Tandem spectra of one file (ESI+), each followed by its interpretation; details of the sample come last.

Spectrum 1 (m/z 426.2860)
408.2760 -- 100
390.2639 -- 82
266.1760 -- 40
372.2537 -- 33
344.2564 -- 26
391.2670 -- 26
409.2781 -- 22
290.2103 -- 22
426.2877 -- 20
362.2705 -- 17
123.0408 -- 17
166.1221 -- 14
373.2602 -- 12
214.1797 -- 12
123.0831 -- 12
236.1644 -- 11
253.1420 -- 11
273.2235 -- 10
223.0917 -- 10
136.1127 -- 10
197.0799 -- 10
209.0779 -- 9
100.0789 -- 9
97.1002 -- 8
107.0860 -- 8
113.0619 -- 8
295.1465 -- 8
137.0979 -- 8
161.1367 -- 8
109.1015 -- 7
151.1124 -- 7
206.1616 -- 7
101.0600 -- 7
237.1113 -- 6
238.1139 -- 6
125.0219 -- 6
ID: Peaks explained: 408.2760 C23H38NO5+, 390.2639 C23H36NO4+, 372.2537 C23H34NO3+, 266.1760 C15H24NO3+. Ion C23H40NO6+, likely [M+H]+ of C23H39NO6; structure open. Estimated probability 0.83. tR 323 s.

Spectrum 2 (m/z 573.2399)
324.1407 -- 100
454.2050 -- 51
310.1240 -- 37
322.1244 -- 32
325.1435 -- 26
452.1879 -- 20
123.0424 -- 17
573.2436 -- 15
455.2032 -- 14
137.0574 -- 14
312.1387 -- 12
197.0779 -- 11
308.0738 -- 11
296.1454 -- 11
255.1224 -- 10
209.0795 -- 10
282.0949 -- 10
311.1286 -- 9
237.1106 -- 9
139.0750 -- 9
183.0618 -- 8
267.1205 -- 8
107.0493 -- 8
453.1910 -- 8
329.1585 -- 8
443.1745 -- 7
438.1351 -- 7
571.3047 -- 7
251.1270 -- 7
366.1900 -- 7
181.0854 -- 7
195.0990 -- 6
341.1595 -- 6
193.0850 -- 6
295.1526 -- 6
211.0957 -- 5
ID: Fragment formulas: 312.1387 C22H18NO+, 267.1205 C18H16FO+, 139.0750 C8H11O2+. Ion C33H34FN2O6+, likely [M+H]+ of C33H33FN2O6; structure open. Estimated probability 0.83. tR 326 s.
Possible structures for C33H33FN2O6 [M+H]+ (probability): 0.09 CC(C)C1(C(=O)Nc2ccccc2)C(=O)N(CCC2CC(O)CC(=O)O2)C(c2ccc(F)cc2)=C1c1ccc(O)cc1 (in silico) | 0.04 CC(C)C1(C(=O)Nc2ccccc2)C(=O)N(CCC2CC(O)CC(=O)O2)C(c2ccc(F)cc2O)=C1c1ccccc1 (in silico) | 0.87 something else

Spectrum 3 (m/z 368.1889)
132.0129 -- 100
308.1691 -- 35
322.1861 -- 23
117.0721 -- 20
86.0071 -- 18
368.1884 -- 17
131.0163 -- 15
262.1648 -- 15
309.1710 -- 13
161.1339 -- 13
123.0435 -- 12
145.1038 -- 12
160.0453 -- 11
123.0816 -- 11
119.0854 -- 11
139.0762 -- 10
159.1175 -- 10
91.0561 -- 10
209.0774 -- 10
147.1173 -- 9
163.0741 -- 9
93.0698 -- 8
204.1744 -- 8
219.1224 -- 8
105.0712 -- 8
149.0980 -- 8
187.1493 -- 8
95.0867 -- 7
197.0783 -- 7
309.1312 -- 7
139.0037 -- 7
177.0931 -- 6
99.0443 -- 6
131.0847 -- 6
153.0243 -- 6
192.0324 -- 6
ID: Peaks explained: 322.1861 C18H28NO2S+, 308.1691 C17H26NO2S+, 262.1648 C16H24NS+, 132.0129 C4H6NO2S+, 131.0163 C5H7O2S+, 86.0071 C3H4NS+. Ion C19H30NO4S+, likely [M+H]+ of C19H29NO4S; structure open. Estimated probability 0.86. tR 326 s.

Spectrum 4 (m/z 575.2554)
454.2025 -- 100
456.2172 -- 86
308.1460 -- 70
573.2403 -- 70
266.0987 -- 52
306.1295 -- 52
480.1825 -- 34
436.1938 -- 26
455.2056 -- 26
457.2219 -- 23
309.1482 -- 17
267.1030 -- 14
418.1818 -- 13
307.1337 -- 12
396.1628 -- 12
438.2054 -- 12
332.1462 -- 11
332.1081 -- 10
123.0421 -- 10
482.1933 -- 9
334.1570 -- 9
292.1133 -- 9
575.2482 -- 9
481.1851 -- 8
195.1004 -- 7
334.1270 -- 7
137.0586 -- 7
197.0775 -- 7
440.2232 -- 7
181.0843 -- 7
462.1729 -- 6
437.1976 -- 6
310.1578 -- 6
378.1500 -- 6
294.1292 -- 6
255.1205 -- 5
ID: Main product ions: 418.1818 C26H25FNO3+, 332.1081 C21H15FNO2+. [M+H]+ of C33H35FN2O6; probably para-Hydroxyatorvastatin, CC(C)c1c(C(=O)Nc2ccc(O)cc2)c(-c2ccccc2)c(-c2ccc(F)cc2)n1CCC(O)CC(O)CC(=O)O or a near isomer. Estimated probability 0.87. tR 338 s.

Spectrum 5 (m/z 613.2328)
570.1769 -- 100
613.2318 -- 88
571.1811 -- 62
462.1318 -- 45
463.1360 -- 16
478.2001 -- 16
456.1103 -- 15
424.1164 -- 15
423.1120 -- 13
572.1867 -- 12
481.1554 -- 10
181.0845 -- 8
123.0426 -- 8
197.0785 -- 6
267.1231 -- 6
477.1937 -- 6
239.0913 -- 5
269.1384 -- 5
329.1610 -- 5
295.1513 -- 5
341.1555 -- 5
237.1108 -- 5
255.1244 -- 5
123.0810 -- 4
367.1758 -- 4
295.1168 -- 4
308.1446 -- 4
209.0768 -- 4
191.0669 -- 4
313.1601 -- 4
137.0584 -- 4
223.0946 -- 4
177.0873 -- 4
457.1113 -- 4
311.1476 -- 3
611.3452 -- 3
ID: Ion C33H35FN2NaO7+, likely [M+Na]+ of C33H35FN2O7; structure open. This ion alone may not settle the call. Estimated probability 0.84. tR 346 s.

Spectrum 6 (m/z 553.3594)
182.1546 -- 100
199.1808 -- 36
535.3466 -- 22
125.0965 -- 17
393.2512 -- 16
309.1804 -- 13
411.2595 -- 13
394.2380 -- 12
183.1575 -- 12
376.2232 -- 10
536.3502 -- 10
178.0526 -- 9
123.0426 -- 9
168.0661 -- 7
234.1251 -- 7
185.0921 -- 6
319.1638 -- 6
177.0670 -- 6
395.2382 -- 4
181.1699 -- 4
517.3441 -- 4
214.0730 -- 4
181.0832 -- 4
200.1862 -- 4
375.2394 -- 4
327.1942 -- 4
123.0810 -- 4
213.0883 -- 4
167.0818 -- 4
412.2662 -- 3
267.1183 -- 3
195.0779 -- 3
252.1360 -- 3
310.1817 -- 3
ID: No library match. Candidate ion formulas, none certain: C28H49N4O7+ (score 0.17, explains 82%). tR 355 s.

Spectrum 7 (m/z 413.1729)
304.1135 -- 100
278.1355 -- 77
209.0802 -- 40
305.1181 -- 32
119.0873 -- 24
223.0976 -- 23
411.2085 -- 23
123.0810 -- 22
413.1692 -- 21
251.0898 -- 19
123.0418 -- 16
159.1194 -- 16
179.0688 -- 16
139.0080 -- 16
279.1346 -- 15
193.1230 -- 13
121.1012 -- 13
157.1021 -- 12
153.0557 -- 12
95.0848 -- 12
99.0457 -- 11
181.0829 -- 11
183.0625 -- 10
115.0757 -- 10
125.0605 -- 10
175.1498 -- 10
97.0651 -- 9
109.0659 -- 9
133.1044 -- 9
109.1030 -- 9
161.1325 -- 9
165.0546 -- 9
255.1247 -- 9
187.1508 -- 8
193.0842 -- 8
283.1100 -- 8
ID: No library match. No formula scored well. Fragments with one fitting formula: 157.1021 C12H13+, 119.0873 C9H11+, 99.0457 C5H7O2+. tR 368 s.

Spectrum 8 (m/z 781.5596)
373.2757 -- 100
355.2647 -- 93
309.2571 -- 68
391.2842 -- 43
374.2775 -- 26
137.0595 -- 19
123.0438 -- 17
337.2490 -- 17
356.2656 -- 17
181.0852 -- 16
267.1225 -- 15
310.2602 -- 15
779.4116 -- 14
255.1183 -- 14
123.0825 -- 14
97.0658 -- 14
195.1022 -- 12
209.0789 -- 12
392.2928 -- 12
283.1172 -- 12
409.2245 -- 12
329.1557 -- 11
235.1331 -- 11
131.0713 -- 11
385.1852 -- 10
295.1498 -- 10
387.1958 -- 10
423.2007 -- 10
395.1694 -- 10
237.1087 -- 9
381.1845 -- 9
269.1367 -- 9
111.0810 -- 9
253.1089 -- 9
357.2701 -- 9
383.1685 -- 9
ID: The ion is C48H77O8+. A better scan would help confirm this. Estimated probability 0.91. tR 371 s.

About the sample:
Source given for the study: Homo sapiens
MS platform: maXis
Extract: ethanol
Method: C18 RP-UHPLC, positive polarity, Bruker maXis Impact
Study: CIAO C18-LC-MS/MS Positive Polarity
